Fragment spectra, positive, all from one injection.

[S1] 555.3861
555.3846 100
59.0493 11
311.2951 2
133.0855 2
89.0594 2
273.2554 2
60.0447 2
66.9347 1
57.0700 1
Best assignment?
Low-mass fragments fit 89.0594 C4H9O2+, 60.0447 C2H6NO+, 59.0493 C3H7O+, 57.0700 C4H9+. It comes off at 9.1 min.

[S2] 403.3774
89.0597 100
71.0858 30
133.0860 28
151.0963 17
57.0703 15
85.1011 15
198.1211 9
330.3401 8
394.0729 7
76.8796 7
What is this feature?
[M+H]+ of C24H50O4; probably 2-[2-(2-octadecoxyethoxy)ethoxy]ethanol, CCCCCCCCCCCCCCCCCCOCCOCCOCCO or a near isomer. Likely class: Organooxygen compounds. Confidence 0.71. It comes off at 9.1 min.
Structure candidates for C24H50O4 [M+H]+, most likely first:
- 2-[2-(2-octadecoxyethoxy)ethoxy]ethanol, CCCCCCCCCCCCCCCCCCOCCOCCOCCO: 71%
- not listed: 29%
Peak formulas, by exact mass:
- 151.0963: C6H15O4+
- 85.1011: C6H13+
- 71.0858: C5H11+
- 57.0703: C4H9+

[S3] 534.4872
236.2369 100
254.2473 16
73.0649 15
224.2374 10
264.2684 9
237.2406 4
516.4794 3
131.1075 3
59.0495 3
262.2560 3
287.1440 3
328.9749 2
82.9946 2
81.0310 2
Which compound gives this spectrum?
Tentatively the lipid Cer 34:3;O2 (C34H63NO3, [M+H]+). Confidence 0.65. It comes off at 9.4 min.
Peak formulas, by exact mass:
- 264.2684: C18H34N+
- 254.2473: C16H32NO+
- 236.2369: C16H30N+
- 224.2374: C15H30N+
- 73.0649: C4H9O+

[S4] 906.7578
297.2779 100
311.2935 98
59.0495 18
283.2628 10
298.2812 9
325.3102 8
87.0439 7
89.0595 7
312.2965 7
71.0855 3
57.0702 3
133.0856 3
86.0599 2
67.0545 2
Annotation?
Low-mass fragments fit 89.0595 C4H9O2+, 87.0439 C4H7O2+, 59.0495 C3H7O+. It comes off at 9.5 min.

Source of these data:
Organism: Homo sapiens
Mass spectrometer: Q Exactive
Study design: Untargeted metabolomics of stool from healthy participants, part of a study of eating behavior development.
Method: C18 RP-UHPLC, Q Exactive, positive mode
Material: stool
Clinical group: healthy
Extract: ethanol-water (9:1)
Study: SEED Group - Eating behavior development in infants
Keywords: Metabolomics
MassIVE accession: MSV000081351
